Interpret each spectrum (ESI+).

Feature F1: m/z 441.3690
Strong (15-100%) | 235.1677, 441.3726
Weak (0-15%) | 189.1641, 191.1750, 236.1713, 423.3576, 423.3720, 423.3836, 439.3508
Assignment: Ion formula C30H49O2+; adduct and structure open. This scan alone may not settle the call. Estimated probability 0.90. RT = 676 s.
Annotated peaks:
189.1641 C14H21+
235.1677 C15H23O2+
441.3726 C30H49O2+ precursor

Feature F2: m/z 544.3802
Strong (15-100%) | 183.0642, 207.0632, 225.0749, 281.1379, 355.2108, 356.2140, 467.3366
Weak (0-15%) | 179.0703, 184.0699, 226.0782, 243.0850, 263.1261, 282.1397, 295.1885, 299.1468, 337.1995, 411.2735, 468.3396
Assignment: Tentative composition C29H54NO8+. Estimated probability 0.57. RT = 680 s.
Annotated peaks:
179.0703 C10H11O3+
183.0642 C9H11O4+
207.0632 C11H11O4+
225.0749 C11H13O5+
243.0850 C11H15O6+
263.1261 C15H19O4+
281.1379 C15H21O5+
295.1885 C17H27O4+
299.1468 C15H23O6+
355.2108 C19H31O6+
411.2735 C23H39O6+
467.3366 C27H47O6+

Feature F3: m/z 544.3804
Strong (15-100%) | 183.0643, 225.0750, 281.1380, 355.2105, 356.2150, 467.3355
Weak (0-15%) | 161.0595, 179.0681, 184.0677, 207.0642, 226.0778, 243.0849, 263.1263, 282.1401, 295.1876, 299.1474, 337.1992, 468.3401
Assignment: Tentative composition C29H54NO8+. Estimated probability 0.57. RT = 679 s.
Annotated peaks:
161.0595 C10H9O2+
179.0681 C10H11O3+
183.0643 C9H11O4+
207.0642 C11H11O4+
225.0750 C11H13O5+
243.0849 C11H15O6+
263.1263 C15H19O4+
281.1380 C15H21O5+
295.1876 C17H27O4+
299.1474 C15H23O6+
355.2105 C19H31O6+
467.3355 C27H47O6+

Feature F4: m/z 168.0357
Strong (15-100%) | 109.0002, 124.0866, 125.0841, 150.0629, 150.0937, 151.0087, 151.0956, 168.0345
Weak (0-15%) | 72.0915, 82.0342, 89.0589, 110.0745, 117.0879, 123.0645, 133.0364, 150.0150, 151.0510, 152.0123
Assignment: Neutral losses: NH3 to 151.0087. RT = 649 s

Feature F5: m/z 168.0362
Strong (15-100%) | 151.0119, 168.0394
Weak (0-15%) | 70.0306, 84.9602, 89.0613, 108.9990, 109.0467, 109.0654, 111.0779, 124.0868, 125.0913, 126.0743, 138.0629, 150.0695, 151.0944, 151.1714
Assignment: Ranked ion formulas (unconfirmed): C4H7N3NaO3+ (score 0.13, explains 34%). RT = 647 s

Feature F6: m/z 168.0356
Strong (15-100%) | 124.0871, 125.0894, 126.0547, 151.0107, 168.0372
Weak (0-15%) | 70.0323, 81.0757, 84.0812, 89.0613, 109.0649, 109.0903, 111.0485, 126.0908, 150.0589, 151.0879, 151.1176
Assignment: By mass alone: 89.0613 C4H9O2+. RT = 651 s

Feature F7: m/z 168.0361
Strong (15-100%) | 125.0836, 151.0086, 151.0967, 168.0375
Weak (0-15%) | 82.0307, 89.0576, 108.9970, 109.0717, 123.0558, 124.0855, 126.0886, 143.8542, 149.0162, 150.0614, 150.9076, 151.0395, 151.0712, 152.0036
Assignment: Neutral losses: NH3 to 151.0086. By mass alone: 89.0576 C4H9O2+. RT = 649 s

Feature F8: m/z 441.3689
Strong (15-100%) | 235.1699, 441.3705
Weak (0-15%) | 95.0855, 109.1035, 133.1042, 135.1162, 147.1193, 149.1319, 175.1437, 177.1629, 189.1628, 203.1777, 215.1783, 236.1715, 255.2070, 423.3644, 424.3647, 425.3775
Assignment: C30H49O2+; most likely C30H48O2 as [M+H]+. No structure assigned. Class: Prenol lipids. This scan alone may not settle the call. Estimated probability 0.88. RT = 661 s.
Annotated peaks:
95.0855 C7H11+
135.1162 C10H15+
149.1319 C11H17+
177.1629 C13H21+
189.1628 C14H21+
203.1777 C15H23+
215.1783 C16H23+
235.1699 C15H23O2+
423.3644 C30H47O+
441.3705 C30H49O2+ precursor

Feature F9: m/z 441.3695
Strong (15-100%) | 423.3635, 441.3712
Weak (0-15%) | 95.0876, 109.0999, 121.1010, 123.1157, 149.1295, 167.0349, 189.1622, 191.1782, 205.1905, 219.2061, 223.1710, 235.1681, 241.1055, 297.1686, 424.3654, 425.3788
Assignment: C30H49O2+; most likely C30H48O2 as [M+H]+. No structure assigned. This scan alone may not settle the call. Estimated probability 0.88. RT = 655 s.
Annotated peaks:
109.0999 C8H13+
121.1010 C9H13+
123.1157 C9H15+
189.1622 C14H21+
191.1782 C14H23+
223.1710 C14H23O2+
235.1681 C15H23O2+
423.3635 C30H47O+
441.3712 C30H49O2+ precursor

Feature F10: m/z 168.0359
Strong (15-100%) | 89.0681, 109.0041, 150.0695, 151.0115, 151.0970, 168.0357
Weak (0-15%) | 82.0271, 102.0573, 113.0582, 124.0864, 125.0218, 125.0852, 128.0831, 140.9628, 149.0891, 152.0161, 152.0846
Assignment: Ranked ion formulas (unconfirmed): C4H7N3NaO3+ (score 0.16, explains 38%). RT = 655 s

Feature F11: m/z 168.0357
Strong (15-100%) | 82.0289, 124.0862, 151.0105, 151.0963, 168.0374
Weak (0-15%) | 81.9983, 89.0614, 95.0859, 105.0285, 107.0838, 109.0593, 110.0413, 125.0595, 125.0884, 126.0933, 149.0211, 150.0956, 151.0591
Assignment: By mass alone: 89.0614 C4H9O2+. RT = 654 s

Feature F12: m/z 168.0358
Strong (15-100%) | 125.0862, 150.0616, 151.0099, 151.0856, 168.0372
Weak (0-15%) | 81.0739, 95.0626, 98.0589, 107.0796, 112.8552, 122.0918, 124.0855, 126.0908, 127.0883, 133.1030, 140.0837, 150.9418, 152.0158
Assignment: Neutral losses: NH3 to 151.0099. RT = 646 s

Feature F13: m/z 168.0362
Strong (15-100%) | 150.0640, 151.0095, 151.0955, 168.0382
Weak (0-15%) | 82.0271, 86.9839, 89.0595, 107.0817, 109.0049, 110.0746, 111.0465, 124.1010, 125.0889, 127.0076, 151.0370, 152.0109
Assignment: Neutral losses: NH3 to 151.0095. Ranked ion formulas (unconfirmed): C4H7N3NaO3+ (score 0.19, explains 42%). RT = 664 s

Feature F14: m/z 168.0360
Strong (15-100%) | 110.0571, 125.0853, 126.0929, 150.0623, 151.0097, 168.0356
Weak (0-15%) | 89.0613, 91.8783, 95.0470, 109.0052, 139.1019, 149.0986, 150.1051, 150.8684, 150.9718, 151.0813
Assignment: Neutral losses: NH3 to 151.0097. By mass alone: 89.0613 C4H9O2+. RT = 648 s

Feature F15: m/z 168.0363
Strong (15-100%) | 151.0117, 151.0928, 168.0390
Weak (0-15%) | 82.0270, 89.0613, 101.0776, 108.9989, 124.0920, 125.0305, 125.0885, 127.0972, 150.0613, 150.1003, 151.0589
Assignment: Ranked ion formulas (unconfirmed): C4H7N3NaO3+ (score 0.19, explains 42%). RT = 652 s

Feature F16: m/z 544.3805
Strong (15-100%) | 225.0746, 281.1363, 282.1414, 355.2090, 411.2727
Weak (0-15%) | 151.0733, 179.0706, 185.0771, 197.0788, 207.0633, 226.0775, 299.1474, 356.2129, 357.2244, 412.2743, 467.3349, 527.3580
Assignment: Tentative composition C29H54NO8+. Estimated probability 0.68. RT = 670 s.
Annotated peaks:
179.0706 C10H11O3+
197.0788 C10H13O4+
225.0746 C11H13O5+
281.1363 C15H21O5+
355.2090 C19H31O6+
411.2727 C23H39O6+
467.3349 C27H47O6+
527.3580 C29H51O8+

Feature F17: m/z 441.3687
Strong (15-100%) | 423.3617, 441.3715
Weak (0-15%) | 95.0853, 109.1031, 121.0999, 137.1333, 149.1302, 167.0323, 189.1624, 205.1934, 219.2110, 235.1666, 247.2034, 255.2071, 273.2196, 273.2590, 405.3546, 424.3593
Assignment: Tentative composition C30H49O2+. Estimated probability 0.66. RT = 656 s.
Candidates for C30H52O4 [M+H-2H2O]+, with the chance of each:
Protopanaxatriol, CC(C)=CCCC(C)(O)C1CCC2(C)C1C(O)CC1C3(C)CCC(O)C(C)(C)C3C(O)CC12C (10%)
not listed (90%)
Annotated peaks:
95.0853 C7H11+
121.0999 C9H13+
137.1333 C10H17+
189.1624 C14H21+
205.1934 C15H25+
219.2110 C16H27+
235.1666 C15H23O2+
247.2034 C17H27O+
273.2196 C19H29O+
273.2590 C20H33+
405.3546 C30H45+
423.3617 C30H47O+
441.3715 C30H49O2+ precursor

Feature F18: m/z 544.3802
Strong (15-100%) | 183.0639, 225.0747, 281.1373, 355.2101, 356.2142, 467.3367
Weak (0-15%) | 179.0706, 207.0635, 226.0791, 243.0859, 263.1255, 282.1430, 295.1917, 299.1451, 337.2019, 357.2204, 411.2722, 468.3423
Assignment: Tentative composition C29H54NO8+. Estimated probability 0.57. RT = 678 s.
Annotated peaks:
179.0706 C10H11O3+
183.0639 C9H11O4+
207.0635 C11H11O4+
225.0747 C11H13O5+
243.0859 C11H15O6+
263.1255 C15H19O4+
281.1373 C15H21O5+
295.1917 C17H27O4+
355.2101 C19H31O6+
411.2722 C23H39O6+
467.3367 C27H47O6+

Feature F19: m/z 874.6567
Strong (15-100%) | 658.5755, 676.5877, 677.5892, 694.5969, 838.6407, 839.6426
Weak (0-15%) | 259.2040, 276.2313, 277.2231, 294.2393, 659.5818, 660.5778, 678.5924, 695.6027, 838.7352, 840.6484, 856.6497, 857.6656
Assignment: Neutral losses: 2 H2O to 838.6407, C6H12O6 to 694.5969. RT = 673 s

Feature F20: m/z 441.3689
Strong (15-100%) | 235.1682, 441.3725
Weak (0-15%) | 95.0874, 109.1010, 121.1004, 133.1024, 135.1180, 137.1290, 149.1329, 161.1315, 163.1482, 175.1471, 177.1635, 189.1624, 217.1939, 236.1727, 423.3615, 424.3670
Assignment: C30H49O2+; most likely C30H48O2 as [M+H]+. No structure assigned. This scan alone may not settle the call. Estimated probability 0.88. RT = 659 s.
Annotated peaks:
109.1010 C8H13+
121.1004 C9H13+
133.1024 C10H13+
135.1180 C10H15+
149.1329 C11H17+
161.1315 C12H17+
163.1482 C12H19+
175.1471 C13H19+
177.1635 C13H21+
189.1624 C14H21+
217.1939 C16H25+
235.1682 C15H23O2+
423.3615 C30H47O+
441.3725 C30H49O2+ precursor

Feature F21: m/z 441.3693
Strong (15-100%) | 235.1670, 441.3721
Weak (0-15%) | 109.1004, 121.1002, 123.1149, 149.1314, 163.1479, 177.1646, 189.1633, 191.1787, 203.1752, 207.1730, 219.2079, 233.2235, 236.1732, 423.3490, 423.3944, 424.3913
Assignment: Ion formula C30H49O2+; adduct and structure open. This scan alone may not settle the call. Estimated probability 0.94. RT = 677 s.
Candidates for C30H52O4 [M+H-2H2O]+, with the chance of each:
Protopanaxatriol, CC(C)=CCCC(C)(O)C1CCC2(C)C1C(O)CC1C3(C)CCC(O)C(C)(C)C3C(O)CC12C (26%)
not listed (74%)
Annotated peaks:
109.1004 C8H13+
121.1002 C9H13+
123.1149 C9H15+
149.1314 C11H17+
163.1479 C12H19+
177.1646 C13H21+
189.1633 C14H21+
191.1787 C14H23+
207.1730 C14H23O+
219.2079 C16H27+
233.2235 C17H29+
235.1670 C15H23O2+
441.3721 C30H49O2+ precursor

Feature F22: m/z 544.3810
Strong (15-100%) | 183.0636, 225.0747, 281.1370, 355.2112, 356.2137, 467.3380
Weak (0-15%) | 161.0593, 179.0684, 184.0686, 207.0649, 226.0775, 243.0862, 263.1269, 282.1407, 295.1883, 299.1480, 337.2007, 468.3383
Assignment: Tentative composition C29H54NO8+. Estimated probability 0.57. RT = 678 s.
Annotated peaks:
161.0593 C10H9O2+
179.0684 C10H11O3+
183.0636 C9H11O4+
207.0649 C11H11O4+
225.0747 C11H13O5+
243.0862 C11H15O6+
263.1269 C15H19O4+
281.1370 C15H21O5+
295.1883 C17H27O4+
299.1480 C15H23O6+
355.2112 C19H31O6+
467.3380 C27H47O6+

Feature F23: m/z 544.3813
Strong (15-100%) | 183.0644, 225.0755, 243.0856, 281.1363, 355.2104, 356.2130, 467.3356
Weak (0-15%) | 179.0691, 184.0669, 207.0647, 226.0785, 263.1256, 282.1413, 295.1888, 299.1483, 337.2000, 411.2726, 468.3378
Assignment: Tentative composition C29H54NO8+. Estimated probability 0.57. RT = 680 s.
Annotated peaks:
179.0691 C10H11O3+
183.0644 C9H11O4+
207.0647 C11H11O4+
225.0755 C11H13O5+
243.0856 C11H15O6+
263.1256 C15H19O4+
281.1363 C15H21O5+
295.1888 C17H27O4+
299.1483 C15H23O6+
355.2104 C19H31O6+
411.2726 C23H39O6+
467.3356 C27H47O6+

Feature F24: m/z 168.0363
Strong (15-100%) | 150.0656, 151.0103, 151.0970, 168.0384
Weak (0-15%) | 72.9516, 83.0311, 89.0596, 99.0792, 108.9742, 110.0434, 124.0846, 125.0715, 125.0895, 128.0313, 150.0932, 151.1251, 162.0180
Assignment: Neutral losses: NH3 to 151.0103. Ranked ion formulas (unconfirmed): C4H7N3NaO3+ (score 0.13, explains 34%). RT = 654 s

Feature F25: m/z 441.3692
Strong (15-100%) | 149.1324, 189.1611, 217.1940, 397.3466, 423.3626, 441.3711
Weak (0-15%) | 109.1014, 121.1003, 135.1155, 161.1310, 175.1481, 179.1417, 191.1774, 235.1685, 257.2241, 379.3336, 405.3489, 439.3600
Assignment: C30H49O2+; most likely C30H48O2 as [M+H]+. No structure assigned. Estimated probability 0.73. RT = 669 s.
Annotated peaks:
109.1014 C8H13+
121.1003 C9H13+
135.1155 C10H15+
149.1324 C11H17+
161.1310 C12H17+
175.1481 C13H19+
179.1417 C12H19O+
191.1774 C14H23+
217.1940 C16H25+
235.1685 C15H23O2+
257.2241 C19H29+
379.3336 C28H43+
397.3466 C28H45O+
405.3489 C30H45+
423.3626 C30H47O+
441.3711 C30H49O2+ precursor

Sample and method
Species: Euphorbia fiherenensis
Instrument: Maxis II q-TOF
Preparation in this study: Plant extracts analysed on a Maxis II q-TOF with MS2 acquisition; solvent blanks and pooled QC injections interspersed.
Material: trunk
Study: Various plant parts
Repository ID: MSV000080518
